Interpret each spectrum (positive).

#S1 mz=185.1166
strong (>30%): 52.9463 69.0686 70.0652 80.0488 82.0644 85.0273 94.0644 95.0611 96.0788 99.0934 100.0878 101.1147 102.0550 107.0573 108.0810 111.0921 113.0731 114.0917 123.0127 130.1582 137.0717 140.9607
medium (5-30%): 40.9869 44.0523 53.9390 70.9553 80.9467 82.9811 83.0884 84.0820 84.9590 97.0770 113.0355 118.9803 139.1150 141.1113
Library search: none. Formula: undetermined. Small ions: 114.0917 C6H12NO+, 111.0921 C6H11N2+, 108.0810 C7H10N+.

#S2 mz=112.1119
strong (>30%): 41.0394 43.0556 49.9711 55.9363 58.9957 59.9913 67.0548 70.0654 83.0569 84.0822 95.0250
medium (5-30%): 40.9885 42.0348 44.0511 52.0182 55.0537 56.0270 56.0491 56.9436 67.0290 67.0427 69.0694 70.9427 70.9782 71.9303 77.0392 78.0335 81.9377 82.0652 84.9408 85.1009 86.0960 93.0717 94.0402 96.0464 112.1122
Ion C7H14N+, likely [M+H]+ of C7H13N; structure open. Some main peaks are unassigned, so the spectrum may be mixed.

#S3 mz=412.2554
strong (>30%): 70.0659 [C4H8N+] 147.1150 187.1068 [C8H15N2O3+] 244.1655 [C11H22N3O3+]
medium (5-30%): 84.0807 [C5H10N+] 98.0244 [C4H4NO2+] 100.1121 [C6H14N+] 101.1062 [C5H13N2+] 112.0874 [C5H10N3+] 129.0989 130.0846 158.0929 [C6H12N3O2+] 167.0936 169.0938 180.9335 199.1050 209.0931 222.0116 226.1579 [C16H20N+] 227.1056 234.0087 236.0521 236.0903 236.1053 245.1068 264.0725 278.8034 314.0457 315.2010 [C14H27N4O4+] 316.2001 [C18H26N3O2+] 322.2368 325.7834 330.1602 364.9929 403.2139 412.2546 [precursor]
Ion C19H34N5O5+, likely [M+H]+ of C19H33N5O5; structure open. (p = 0.79).
Possible structures for C19H33N5O5 [M+H]+ (probability): 0.05 CC(NC(=O)C1CCCN1C(=O)C(CCCCN)NC(=O)C1CCCN1)C(=O)O (in silico) | 0.05 CC(NC(=O)C1CCCN1)C(=O)N1CCCC1C(=O)NC(CCCCN)C(=O)O (in silico) | 0.90 other

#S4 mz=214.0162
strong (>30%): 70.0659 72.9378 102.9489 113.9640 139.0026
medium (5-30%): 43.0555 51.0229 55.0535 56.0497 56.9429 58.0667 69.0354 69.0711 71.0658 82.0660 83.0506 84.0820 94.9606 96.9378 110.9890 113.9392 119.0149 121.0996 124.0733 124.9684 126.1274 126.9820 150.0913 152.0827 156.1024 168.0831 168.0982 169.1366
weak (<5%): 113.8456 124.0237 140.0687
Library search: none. Formula: undetermined. Small ions: 56.0497 C3H6N+, 55.0535 C4H7+, 51.0229 C4H3+.

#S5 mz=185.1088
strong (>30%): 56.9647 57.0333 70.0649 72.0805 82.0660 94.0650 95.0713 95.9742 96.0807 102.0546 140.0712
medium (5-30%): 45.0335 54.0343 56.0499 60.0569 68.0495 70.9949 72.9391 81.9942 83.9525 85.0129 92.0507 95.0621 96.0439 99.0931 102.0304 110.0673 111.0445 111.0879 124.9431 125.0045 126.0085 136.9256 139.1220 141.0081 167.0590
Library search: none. Formula: undetermined. Small ions: 139.1220 C8H15N2+, 96.0807 C6H10N+, 94.0650 C6H8N+, 72.0805 C4H10N+, 70.0649 C4H8N+, 68.0495 C4H6N+, 54.0343 C3H4N+. Possible markers: 70.0649 (proline immonium).

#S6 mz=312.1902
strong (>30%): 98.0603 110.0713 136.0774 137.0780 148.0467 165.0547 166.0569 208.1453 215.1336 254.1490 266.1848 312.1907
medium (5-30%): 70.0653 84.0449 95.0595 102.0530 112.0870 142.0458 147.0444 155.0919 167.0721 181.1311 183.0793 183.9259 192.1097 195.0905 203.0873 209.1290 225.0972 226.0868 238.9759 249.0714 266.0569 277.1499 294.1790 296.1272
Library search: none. Formula: undetermined. Mass differences fit H2O to 294.1790, CH2O2 to 266.1848. Small ions: 98.0603 C5H8NO+, 95.0595 C5H7N2+, 84.0449 C4H6NO+, 70.0653 C4H8N+. Possible markers: 84.0449 (glutamate or glutamine fragment).

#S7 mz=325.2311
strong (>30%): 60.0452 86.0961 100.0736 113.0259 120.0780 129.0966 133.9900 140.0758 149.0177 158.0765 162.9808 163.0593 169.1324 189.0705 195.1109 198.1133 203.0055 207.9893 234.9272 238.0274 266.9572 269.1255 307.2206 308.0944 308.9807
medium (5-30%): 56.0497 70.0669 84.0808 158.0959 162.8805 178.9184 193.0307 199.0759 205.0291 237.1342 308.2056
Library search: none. Formula: undetermined. Mass differences fit NH3 to 308.2056, H2O to 307.2206. Small ions: 86.0961 C5H12N+, 84.0808 C5H10N+, 56.0497 C3H6N+. Possible markers: 86.0961 (leucine or isoleucine immonium), 84.0808 (lysine or pipecolate immonium).

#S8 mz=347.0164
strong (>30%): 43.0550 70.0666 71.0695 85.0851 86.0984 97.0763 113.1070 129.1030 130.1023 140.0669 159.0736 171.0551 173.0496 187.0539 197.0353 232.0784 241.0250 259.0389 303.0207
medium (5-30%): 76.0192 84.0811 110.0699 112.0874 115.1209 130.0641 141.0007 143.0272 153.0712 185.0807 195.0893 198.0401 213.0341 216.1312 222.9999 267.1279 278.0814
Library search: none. Formula: undetermined. Small ions: 113.1070 C6H13N2+, 97.0763 C5H9N2+, 84.0811 C5H10N+. Possible markers: 84.0811 (lysine or pipecolate immonium).

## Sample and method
Organism: Homo sapiens
Acquired on: 6545 Q-TOF LC/MS
Project: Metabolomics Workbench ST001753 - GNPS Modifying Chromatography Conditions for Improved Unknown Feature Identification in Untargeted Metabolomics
Tags: GNPS
Accession: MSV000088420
